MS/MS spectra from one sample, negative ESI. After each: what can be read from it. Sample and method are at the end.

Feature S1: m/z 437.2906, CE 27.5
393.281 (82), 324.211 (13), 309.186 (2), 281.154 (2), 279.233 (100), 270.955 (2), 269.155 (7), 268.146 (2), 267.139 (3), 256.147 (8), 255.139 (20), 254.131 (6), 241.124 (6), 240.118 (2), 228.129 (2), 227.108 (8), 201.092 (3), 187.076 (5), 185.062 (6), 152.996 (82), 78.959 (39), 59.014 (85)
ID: Tentative composition C25H41O6-.

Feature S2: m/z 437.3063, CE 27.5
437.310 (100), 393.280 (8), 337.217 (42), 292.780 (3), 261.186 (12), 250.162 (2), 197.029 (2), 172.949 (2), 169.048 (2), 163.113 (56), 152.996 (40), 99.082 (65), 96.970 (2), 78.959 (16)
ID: Formula candidates: C29H41O3- (59% of fragment height). Top candidate: [M-H]- of C29H42O3. If C29H41O3-: fragment formulas: 393.280 C27H37O2-, 337.217 C23H29O2-, 261.186 C17H25O2-, 163.113 C11H15O-, 99.082 C6H11O-. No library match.

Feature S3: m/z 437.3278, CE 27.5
437.327 (4, C26H45O5- (precursor)), 279.233 (100, C18H31O2-), 152.996 (2)
ID: Likely formula C26H46O5 ([M-H]-, ion C26H45O5-).

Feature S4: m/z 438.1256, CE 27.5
191.056 (100, C7H11O6-), 85.029 (3)
ID: Tentative composition C16H24NO13-.

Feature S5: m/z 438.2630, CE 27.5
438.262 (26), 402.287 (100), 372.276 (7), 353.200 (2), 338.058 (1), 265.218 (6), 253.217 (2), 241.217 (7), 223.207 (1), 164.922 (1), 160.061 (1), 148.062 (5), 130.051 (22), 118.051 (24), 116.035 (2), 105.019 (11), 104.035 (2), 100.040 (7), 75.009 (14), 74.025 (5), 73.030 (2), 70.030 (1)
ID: Losses from the precursor: HCl to 402.287. Fragments with one fitting formula: 130.051 C5H8NO3-, 118.051 C4H8NO3-, 105.019 C3H5O4-, 100.040 C4H6NO2-, 75.009 C2H3O3-. Formula: undetermined. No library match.

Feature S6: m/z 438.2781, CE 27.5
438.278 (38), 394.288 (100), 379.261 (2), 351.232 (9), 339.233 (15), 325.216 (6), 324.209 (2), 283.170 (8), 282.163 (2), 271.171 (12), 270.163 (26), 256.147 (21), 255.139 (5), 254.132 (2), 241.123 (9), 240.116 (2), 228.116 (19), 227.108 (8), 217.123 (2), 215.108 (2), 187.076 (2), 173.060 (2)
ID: Losses from the precursor: CO2 to 394.288. Formula candidates: C24H41NO4P- (97% of fragment height). Top candidate: [M-H]- of C24H42NO4P. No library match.

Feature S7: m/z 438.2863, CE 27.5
438.286 (100, C24H40NO6- (precursor)), 429.897 (1), 397.687 (1), 394.297 (8, C23H40NO4-), 256.237 (25), 255.234 (7, C16H31O2-), 181.028 (1), 170.082 (46, C8H12NO3-), 152.996 (1), 152.072 (10, C8H10NO2-), 142.187 (1), 140.072 (61, C7H10NO2-), 126.093 (1), 124.077 (1), 114.056 (9, C5H8NO2-), 112.040 (4, C5H6NO2-), 108.082 (14, C7H10N-), 102.010 (1), 78.959 (2), 71.014 (2), 59.014 (6, C2H3O2-)
ID: Tentative composition C24H40NO6-.
Ranked candidates for C24H41NO6 [M-H]-: O=C(O)CCCCCCCCCCCCCCC(=O)NC(CCC(=O)C1CC1)C(=O)O: 0.14; C=CCC(=O)CCC(NC(=O)CCCCCCCCCCCCCCC(=O)O)C(=O)O: 0.04; CC1(C)C(=O)N(OC(=O)CCCCCCCCCCCCCCC(=O)O)C(=O)C1(C)C: 0.04; none of these: 0.78

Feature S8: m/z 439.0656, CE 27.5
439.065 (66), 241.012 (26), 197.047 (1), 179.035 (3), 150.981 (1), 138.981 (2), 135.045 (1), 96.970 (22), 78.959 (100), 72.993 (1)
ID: Formula candidates: C15H20O13P- (96% of fragment height); C16H16N4O9P- (100% of fragment height). Top candidate: [M-H]- of C15H21O13P. If C15H20O13P-: assigned ions: 241.012 C6H10O8P-, 96.970 H2O4P-, 78.959 O3P-. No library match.

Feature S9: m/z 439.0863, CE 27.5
439.087 (13, C12H24O15P- (precursor)), 96.970 (100, H2O4P-), 78.959 (28, O3P-)
ID: Tentative composition C12H24O15P-.

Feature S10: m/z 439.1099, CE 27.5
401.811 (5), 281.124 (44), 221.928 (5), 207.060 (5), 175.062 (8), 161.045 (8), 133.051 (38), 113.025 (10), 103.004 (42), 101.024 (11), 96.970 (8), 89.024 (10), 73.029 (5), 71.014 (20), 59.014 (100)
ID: Fragments with one fitting formula: 133.051 C5H9O4-, 113.025 C5H5O3-, 103.004 C3H3O4-, 101.024 C4H5O3-, 89.024 C3H5O3-, 71.014 C3H3O2-, 59.014 C2H3O2-. Formula candidates: C20H24ClN2O5S- (96% of fragment height). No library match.

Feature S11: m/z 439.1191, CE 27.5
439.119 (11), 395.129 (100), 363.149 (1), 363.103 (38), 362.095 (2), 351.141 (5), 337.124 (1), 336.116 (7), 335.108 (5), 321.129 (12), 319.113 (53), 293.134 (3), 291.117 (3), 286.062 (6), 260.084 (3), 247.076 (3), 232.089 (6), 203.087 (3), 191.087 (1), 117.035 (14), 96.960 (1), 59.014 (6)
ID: Losses from the precursor: CO2 to 395.129. Formula candidates: C27H19O6- (90% of fragment height). Top candidate: [M-H]- of C27H20O6. If C27H19O6-: main product ions: 395.129 C26H19O4-, 363.103 C25H15O3-, 335.108 C24H15O2-, 321.129 C24H17O-, 319.113 C24H15O-, 117.035 C8H5O-, 59.014 C2H3O2-. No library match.

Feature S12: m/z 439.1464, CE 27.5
439.146 (100, C17H27O13- (precursor)), 277.093 (81, C11H17O8-), 259.083 (11, C11H15O7-), 221.067 (13, C8H13O7-), 191.056 (5, C7H11O6-), 179.056 (14, C6H11O6-), 161.046 (11, C6H9O5-), 131.035 (6, C5H7O4-), 119.035 (19, C4H7O4-), 115.040 (13, C5H7O3-), 113.024 (33, C5H5O3-), 101.024 (49, C4H5O3-), 97.029 (10, C5H5O2-), 96.970 (59), 96.960 (14), 89.024 (88, C3H5O3-), 87.009 (6, C3H3O3-), 85.030 (16, C4H5O2-), 78.959 (18), 75.009 (10, C2H3O3-), 71.014 (63, C3H3O2-), 59.014 (64, C2H3O2-)
ID: Likely formula C17H28O13 ([M-H]-, ion C17H27O13-).
Ranked candidates for C17H28O13 [M-H]-: O=C(CC=CCO)OC1C(CO)OC(OC2C(O)OC(CO)C(O)C2O)C(O)C1O: 0.10; COC1OC(COC2OC(CO)C(O)C2O)C2(OC3OC(CO)C(O)C3O)COC12: 0.05; CC(=O)OCCC1OCC2OC(OC3OC(CO)C(O)C(O)C3O)C(O)C(O)C2O1: 0.03; none of these: 0.82

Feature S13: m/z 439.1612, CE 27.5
439.165 (15, C21H27O10- (precursor)), 391.142 (2), 379.160 (2), 263.115 (10), 243.087 (15, C11H15O6-), 204.043 (2), 195.165 (2), 195.066 (100, C10H11O4-), 191.056 (2), 180.043 (38, C9H8O4-•), 165.056 (98, C9H9O3-), 165.019 (9, C8H5O4-), 164.048 (3), 150.032 (65, C8H6O3-•), 149.025 (2), 122.037 (2), 113.025 (6, C5H5O3-), 101.024 (6, C4H5O3-), 96.959 (2), 89.025 (16, C3H5O3-), 71.014 (3), 59.014 (8, C2H3O2-)
ID: [M-H]- of C21H28O10; best candidate, uncertain: COc1cc(C(O)C(CO)Oc2c(OC)cc(C(O)C(O)CO)cc2OC)ccc1O.
Ranked candidates for C21H28O10 [M-H]-: COc1cc(C(O)C(CO)Oc2c(OC)cc(C(O)C(O)CO)cc2OC)ccc1O: 0.62; none of these: 0.38

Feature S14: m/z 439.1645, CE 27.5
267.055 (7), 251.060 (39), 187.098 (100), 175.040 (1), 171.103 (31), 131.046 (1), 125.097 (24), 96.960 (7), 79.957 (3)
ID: Fragments with one fitting formula: 171.103 C9H15O3-, 125.097 C8H13O-. Formula candidates: C18H31O10S- (97% of fragment height). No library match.

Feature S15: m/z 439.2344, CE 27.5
439.229 (3, C23H35O8- (precursor)), 430.965 (2), 416.942 (3), 379.213 (25, C21H31O6-), 305.176 (38, C18H25O4-), 293.214 (8), 287.165 (2), 275.202 (20, C18H27O2-), 249.149 (12, C15H21O3-), 191.057 (2), 171.103 (10, C9H15O3-), 147.979 (2), 135.081 (18, C9H11O-), 129.055 (3), 129.020 (2), 125.097 (5, C8H13O-), 97.066 (2), 85.030 (3), 75.876 (2), 59.014 (100, C2H3O2-)
ID: Tentative composition C23H35O8-.

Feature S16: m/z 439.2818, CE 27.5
379.261 (69, C21H35N2O4-), 335.269 (2), 317.261 (1), 189.990 (1), 87.956 (1), 59.014 (100, C2H3O2-), 58.030 (5, C2H4NO-)
ID: Tentative composition C23H39N2O6-.

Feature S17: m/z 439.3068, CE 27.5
344.374 (1), 281.249 (100, C18H33O2-), 201.125 (3), 184.016 (1), 157.135 (17), 130.087 (5), 88.040 (13), 59.014 (57, C2H3O2-)
ID: Tentative composition C25H43O6-.

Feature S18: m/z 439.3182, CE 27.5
379.297 (39, C22H39N2O3-), 361.288 (1), 333.290 (5), 212.166 (2), 59.014 (100, C2H3O2-)
ID: Tentative composition C24H43N2O5-.

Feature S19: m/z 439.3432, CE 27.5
439.342 (2, C26H47O5- (precursor)), 281.249 (100, C18H33O2-), 175.072 (1), 124.083 (1), 81.996 (1), 66.004 (1), 53.960 (1)
ID: Likely formula C26H48O5 ([M-H]-, ion C26H47O5-).

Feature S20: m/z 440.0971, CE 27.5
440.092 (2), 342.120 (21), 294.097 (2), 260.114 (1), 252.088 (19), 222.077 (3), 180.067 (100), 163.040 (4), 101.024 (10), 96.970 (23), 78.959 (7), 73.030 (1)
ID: Losses from the precursor: H3PO4 to 342.120. Fragments with one fitting formula: 101.024 C4H5O3-. Formula candidates: C15H23NO12P- (100% of fragment height). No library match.

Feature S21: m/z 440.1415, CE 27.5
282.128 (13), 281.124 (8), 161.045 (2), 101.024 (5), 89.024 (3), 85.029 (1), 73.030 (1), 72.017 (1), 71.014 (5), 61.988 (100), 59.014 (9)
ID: Fragments with one fitting formula: 101.024 C4H5O3-, 71.014 C3H3O2-, 59.014 C2H3O2-. Formula: undetermined. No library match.

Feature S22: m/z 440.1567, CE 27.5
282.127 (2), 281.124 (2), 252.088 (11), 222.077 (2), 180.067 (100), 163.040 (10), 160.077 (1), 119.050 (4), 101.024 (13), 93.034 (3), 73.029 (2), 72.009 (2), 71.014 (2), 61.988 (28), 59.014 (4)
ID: Formula candidates: C20H26NO10- (100% of fragment height); C21H30NO5S2- (100% of fragment height). If C20H26NO10-: main product ions: 252.088 C12H14NO5-, 180.067 C9H10NO3-, 163.040 C9H7O3-, 101.024 C4H5O3-. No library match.

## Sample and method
Study organism: Coptis chinensis
Mass spectrometer: Q Exactive
Title: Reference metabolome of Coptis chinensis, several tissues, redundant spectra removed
